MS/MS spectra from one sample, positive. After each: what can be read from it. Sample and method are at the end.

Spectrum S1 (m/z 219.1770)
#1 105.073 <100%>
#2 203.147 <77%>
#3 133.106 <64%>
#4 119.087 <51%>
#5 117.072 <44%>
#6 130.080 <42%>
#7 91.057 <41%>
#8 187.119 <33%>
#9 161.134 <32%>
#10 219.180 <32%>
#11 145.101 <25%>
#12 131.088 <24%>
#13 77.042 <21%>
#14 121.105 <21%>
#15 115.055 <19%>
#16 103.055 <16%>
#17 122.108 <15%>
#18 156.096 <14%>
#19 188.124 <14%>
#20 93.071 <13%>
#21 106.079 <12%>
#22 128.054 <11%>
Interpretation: Tentative composition C15H23O+. This scan alone may not settle the call. Some main peaks are unassigned, so the spectrum may be mixed. It comes off at 131 s.

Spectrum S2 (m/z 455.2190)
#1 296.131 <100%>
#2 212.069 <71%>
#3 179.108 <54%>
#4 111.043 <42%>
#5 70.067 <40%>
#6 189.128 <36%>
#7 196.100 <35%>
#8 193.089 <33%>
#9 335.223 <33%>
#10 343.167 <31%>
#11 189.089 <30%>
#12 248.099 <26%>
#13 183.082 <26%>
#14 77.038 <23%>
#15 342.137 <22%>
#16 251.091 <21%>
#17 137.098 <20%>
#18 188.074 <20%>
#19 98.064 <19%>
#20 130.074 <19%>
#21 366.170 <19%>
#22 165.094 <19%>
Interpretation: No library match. No confident formula. Fragments with one fitting formula: 77.038 C6H5+. It comes off at 103 s.

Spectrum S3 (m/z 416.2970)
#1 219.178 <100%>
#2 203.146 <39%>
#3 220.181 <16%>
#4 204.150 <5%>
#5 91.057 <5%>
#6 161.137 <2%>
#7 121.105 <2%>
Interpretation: Tentative composition C29H38NO+. Some main peaks are unassigned, so the spectrum may be mixed. It comes off at 131 s.

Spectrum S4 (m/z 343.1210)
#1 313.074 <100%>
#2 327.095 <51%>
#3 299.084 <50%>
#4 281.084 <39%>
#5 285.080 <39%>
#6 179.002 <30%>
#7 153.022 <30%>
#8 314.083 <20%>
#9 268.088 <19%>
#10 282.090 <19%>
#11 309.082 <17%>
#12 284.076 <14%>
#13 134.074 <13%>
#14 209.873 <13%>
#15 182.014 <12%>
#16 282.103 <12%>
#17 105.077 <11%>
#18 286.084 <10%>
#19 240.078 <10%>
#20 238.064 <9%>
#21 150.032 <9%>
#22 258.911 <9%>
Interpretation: Likely formula C19H18O6 ([M+H]+, ion C19H19O6+). Some main peaks are unassigned, so the spectrum may be mixed. It comes off at 159 s.

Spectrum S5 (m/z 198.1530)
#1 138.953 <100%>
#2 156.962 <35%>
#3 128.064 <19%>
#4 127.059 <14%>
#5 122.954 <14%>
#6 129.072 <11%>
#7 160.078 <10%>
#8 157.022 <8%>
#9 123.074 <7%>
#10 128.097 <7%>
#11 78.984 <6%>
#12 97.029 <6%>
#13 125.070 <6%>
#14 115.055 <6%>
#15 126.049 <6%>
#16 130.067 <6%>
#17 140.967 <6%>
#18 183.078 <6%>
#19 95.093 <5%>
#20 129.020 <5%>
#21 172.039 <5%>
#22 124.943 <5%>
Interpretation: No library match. No confident formula. It comes off at 121 s.

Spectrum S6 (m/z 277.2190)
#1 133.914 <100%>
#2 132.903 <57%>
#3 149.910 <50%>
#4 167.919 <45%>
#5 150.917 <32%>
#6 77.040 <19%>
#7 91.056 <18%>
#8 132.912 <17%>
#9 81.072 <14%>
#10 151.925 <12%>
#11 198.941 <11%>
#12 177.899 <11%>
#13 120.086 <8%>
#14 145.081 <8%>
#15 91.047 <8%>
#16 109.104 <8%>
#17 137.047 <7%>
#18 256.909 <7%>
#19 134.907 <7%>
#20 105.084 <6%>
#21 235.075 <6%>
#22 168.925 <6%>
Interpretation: Tentative composition C18H29O2+. This scan alone may not settle the call. Some main peaks are unassigned, so the spectrum may be mixed. It comes off at 110 s.

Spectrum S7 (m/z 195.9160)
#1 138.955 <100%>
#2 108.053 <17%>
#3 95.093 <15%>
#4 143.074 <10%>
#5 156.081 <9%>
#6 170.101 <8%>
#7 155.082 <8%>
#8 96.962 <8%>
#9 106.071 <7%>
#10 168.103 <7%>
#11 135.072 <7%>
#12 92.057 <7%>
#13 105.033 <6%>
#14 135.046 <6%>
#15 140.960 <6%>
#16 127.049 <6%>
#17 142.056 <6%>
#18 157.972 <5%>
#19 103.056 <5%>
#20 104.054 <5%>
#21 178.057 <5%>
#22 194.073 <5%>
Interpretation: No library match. No confident formula. It comes off at 102 s.

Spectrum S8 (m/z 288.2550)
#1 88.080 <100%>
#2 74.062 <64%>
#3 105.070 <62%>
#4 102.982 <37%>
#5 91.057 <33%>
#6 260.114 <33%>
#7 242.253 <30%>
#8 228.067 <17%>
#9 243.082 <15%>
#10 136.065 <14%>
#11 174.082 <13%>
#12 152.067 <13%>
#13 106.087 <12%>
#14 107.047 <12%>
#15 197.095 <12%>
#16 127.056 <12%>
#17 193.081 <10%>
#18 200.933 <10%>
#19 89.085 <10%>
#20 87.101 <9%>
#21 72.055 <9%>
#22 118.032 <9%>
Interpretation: Tentative composition C16H34NO3+. Some main peaks are unassigned, so the spectrum may be mixed. It comes off at 104 s.

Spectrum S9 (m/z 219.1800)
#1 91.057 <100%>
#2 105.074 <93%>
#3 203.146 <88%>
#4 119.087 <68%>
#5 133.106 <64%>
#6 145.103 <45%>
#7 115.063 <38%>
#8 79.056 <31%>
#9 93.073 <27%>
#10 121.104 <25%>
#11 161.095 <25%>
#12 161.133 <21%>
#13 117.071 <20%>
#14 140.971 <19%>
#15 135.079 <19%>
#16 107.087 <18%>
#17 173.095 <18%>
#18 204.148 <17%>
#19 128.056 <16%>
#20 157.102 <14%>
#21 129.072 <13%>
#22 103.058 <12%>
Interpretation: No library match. No confident formula. It comes off at 133 s.

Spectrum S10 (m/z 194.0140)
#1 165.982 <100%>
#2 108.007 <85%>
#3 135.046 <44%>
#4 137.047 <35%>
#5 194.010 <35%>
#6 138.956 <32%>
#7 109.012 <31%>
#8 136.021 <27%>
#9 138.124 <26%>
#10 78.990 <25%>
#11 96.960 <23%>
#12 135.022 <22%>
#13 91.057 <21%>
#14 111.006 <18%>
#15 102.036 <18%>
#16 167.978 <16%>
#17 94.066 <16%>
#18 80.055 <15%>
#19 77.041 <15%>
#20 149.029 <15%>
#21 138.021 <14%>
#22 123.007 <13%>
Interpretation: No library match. No confident formula. Neutral losses: C2H4 to 165.982. It comes off at 105 s.

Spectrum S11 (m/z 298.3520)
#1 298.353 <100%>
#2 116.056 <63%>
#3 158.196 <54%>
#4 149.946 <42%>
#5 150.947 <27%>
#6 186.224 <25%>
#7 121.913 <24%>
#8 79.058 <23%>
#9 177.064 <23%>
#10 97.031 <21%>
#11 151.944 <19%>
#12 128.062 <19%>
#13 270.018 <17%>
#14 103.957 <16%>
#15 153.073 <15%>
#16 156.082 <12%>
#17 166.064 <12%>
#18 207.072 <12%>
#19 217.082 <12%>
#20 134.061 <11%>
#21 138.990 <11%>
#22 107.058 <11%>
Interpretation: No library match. No confident formula. It comes off at 98 s.

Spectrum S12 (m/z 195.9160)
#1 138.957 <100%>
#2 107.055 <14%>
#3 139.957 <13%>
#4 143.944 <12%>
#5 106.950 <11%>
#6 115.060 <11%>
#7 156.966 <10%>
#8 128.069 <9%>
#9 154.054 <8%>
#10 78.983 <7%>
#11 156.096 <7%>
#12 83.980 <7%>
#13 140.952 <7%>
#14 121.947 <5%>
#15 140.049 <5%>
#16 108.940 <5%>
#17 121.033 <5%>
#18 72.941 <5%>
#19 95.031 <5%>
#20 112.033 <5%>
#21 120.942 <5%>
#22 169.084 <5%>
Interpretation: Likely inorganic or metal-containing ion. This scan alone may not settle the call. It comes off at 159 s.

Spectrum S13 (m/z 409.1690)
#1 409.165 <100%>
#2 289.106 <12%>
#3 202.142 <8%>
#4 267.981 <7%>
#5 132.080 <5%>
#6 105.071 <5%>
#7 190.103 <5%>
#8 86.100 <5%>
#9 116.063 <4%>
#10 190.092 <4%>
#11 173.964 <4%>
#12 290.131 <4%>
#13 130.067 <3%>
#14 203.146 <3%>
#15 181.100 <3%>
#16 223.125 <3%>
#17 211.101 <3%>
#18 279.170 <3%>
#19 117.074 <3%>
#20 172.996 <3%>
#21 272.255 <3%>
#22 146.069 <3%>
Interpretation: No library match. No confident formula. Fragments with one fitting formula: 130.067 C9H8N+, 105.071 C8H9+. It comes off at 148 s.

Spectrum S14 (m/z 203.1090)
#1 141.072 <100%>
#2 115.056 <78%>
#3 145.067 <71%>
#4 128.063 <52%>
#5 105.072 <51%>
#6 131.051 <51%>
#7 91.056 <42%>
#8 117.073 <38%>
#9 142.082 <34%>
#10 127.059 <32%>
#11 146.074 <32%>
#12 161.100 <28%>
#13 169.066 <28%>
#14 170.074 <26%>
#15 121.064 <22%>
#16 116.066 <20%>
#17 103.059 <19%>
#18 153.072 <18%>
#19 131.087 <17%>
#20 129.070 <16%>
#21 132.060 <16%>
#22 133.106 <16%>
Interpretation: Tentative composition C13H15O2+. The call may need more than this one scan. Some main peaks are unassigned, so the spectrum may be mixed. It comes off at 166 s.

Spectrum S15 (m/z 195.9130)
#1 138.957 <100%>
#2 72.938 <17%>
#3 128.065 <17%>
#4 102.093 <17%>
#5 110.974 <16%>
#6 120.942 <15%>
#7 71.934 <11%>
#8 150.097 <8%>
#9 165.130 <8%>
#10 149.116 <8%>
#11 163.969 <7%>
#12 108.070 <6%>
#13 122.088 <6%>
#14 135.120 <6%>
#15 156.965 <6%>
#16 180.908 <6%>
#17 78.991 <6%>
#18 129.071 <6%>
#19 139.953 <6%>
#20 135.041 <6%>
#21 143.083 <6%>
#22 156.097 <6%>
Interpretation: Likely inorganic or metal-containing ion. This scan alone may not settle the call. It comes off at 146 s.

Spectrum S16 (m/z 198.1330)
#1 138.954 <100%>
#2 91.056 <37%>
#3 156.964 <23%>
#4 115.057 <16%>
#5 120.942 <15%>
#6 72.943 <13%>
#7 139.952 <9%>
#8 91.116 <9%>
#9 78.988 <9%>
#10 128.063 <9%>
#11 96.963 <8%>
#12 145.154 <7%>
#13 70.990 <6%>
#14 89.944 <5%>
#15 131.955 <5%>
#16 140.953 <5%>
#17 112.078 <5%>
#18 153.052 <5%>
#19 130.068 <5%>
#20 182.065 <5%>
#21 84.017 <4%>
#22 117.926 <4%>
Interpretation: Tentative composition C11H20NS+. This scan alone may not settle the call. Some main peaks are unassigned, so the spectrum may be mixed. It comes off at 133 s.

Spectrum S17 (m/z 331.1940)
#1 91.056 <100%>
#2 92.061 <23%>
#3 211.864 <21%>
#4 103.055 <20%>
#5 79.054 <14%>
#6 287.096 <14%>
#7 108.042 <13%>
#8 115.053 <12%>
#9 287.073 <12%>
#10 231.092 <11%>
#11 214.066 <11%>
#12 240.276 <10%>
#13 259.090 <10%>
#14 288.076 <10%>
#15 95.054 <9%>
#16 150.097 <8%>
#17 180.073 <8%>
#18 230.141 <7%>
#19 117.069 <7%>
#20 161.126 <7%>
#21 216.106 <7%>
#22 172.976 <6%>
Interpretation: Tentative composition C21H23N4+. This scan alone may not settle the call. Some main peaks are unassigned, so the spectrum may be mixed. It comes off at 127 s.

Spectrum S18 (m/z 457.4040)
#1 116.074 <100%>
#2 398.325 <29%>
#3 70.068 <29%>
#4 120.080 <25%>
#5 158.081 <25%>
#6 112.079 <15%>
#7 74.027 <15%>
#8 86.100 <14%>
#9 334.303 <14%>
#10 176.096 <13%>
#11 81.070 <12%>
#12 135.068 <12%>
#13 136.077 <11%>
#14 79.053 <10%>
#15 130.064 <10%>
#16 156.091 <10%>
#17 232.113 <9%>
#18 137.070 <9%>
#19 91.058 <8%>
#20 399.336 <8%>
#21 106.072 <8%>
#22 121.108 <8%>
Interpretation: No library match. No confident formula. Fragments with one fitting formula: 136.077 C8H10NO+, 81.070 C6H9+. It comes off at 98 s.

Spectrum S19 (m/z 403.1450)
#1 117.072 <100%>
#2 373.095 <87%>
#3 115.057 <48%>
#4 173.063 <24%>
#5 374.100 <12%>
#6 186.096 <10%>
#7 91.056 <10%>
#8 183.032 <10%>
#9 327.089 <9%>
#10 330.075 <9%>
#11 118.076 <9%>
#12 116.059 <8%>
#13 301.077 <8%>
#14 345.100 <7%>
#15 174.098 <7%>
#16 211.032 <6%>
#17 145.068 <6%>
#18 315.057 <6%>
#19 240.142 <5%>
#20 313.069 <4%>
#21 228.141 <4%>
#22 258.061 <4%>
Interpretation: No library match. Formula candidates: C20H21F2N4OS+, score 0.90. The first would be C20H20F2N4OS as [M+H]+. Assuming C20H21F2N4OS+: fragment formulas: 373.095 C18H15F2N4OS+, 345.100 C17H15F2N4S+, 228.141 C15H18NO+, 186.096 C9H16NOS+, 145.068 C7H13OS+, 117.072 C6H10FO+, 115.057 C6H8FO+, 91.056 C4H8FO+. It comes off at 155 s.

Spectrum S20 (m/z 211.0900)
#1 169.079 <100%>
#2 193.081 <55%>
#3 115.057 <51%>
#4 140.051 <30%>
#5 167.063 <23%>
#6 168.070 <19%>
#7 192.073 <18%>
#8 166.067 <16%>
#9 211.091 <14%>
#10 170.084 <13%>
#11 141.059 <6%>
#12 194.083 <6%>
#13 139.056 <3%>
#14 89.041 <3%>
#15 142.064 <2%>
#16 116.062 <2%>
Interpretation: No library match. No confident formula. Neutral losses: C2H2O to 169.079, CH3NO to 166.067. It comes off at 151 s.

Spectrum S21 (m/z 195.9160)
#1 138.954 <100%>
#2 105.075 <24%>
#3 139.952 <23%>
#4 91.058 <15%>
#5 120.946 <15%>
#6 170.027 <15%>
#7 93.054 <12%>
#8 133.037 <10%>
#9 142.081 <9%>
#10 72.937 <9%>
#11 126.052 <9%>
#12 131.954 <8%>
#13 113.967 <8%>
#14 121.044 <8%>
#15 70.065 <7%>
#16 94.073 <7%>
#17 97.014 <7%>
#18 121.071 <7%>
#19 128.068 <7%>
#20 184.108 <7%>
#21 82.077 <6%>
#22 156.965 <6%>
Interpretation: Likely inorganic or metal-containing ion. This scan alone may not settle the call. It comes off at 138 s.

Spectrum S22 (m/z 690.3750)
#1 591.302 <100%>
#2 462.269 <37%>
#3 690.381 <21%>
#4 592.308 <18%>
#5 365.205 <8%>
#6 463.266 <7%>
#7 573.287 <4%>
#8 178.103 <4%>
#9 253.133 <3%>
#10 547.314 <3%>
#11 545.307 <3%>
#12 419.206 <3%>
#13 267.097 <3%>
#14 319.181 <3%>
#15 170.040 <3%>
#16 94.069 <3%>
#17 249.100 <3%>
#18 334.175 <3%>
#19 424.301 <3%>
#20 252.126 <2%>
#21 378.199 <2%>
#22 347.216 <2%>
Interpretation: Likely formula C32H53N5O10 ([M+Na]+, ion C32H53N5NaO10+). Likely class: Carboxylic acids and derivatives. This scan alone may not settle the call. It comes off at 124 s.
Peak formulas, by exact mass: 690.381 precursor; 591.302 C27H44N4NaO9+ (C5H9NO lost); 573.287 C30H41N2O9+

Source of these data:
Mass spectrometer: Xevo G2 Q-Tof
Study design: Bacillus velezensis was grown alone and in co-culture with the pathogens Burkholderia glumae, Gaeumannomyces graminis and Rhizoctonia solani on LB or PDA. Extracts from monocultures, co-culture zones and interaction zones were compared with medium blanks to study metabolites produced during antagonism.
Preparation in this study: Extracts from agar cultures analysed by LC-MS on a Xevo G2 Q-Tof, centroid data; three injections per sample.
Medium: PDA
Run type: medium control
Project: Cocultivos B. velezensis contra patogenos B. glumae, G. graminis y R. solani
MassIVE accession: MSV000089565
